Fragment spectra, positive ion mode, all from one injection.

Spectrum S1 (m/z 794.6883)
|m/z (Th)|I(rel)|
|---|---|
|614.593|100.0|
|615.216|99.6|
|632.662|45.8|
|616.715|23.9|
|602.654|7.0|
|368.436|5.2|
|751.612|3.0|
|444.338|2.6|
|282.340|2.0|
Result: Composition C48H92NO7+; not identified further. A better scan would help confirm this. Observed at 1475 s.

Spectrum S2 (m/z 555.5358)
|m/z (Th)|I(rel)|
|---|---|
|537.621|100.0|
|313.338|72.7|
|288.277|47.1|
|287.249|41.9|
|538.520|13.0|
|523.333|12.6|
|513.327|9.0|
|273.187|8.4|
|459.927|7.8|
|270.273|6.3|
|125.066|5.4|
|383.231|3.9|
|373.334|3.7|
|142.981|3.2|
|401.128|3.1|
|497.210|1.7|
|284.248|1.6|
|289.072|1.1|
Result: Ion formula probably C35H71O4+. Another ion of the same compound would help confirm this. Some main peaks are unassigned, so the spectrum may be mixed. Observed at 1464 s.

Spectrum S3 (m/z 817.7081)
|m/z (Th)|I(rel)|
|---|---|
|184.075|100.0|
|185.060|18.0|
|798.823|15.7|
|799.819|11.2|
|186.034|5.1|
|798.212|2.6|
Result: Tentatively the lipid SM 42:1;O2 (C47H95N2O6P, [M+H]+). The selected precursor is its M+2 isotope peak. Confidence 0.61. Observed at 1465 s.

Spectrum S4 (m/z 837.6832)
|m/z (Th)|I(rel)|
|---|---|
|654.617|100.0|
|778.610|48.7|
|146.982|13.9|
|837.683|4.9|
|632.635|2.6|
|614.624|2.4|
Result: Probably SM 42:1;O2, C47H95N2O6P, as [M+Na]+. Confidence 0.83. Observed at 1465 s.
Annotated peaks: 146.982 C2H5NaO4P+; 778.610 C44H86NNaO6P+ (C3H9N lost); 837.683 precursor

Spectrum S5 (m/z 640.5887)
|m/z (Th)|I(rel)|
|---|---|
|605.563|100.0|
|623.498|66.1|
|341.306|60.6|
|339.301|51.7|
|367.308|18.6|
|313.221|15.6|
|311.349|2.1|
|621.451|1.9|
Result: Composition C39H78NO5+; not identified further. A better scan would help confirm this. Some main peaks are unassigned, so the spectrum may be mixed. Observed at 1466 s.

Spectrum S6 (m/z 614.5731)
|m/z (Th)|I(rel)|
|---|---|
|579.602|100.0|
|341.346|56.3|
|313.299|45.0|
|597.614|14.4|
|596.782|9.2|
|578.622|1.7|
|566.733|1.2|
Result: Ion formula probably C37H76NO5+. A better scan would help confirm this. Some main peaks are unassigned, so the spectrum may be mixed. Observed at 1463 s.

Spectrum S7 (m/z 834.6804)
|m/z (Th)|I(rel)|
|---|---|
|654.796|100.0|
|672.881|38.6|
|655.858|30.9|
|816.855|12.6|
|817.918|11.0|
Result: Composition C48H93NNaO8+; not identified further. Another ion of the same compound would help confirm this. Observed at 1474 s.

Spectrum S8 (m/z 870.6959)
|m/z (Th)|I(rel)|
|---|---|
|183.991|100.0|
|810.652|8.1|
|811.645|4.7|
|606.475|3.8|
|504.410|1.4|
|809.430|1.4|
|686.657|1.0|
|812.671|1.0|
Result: Ion formula probably C50H97NO8P+. Class: Glycerophospholipids. A better scan would help confirm this. Confidence 0.85. Observed at 1466 s.
Annotated peaks: 183.991 C7H5O4P+•

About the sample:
Source: Homo sapiens
Instrument: LTQ Orbitrap Velos
This injection: time: 48 h; strain: HEK293T; material: cells; treatment: viral protein NSP2 plasmid
Data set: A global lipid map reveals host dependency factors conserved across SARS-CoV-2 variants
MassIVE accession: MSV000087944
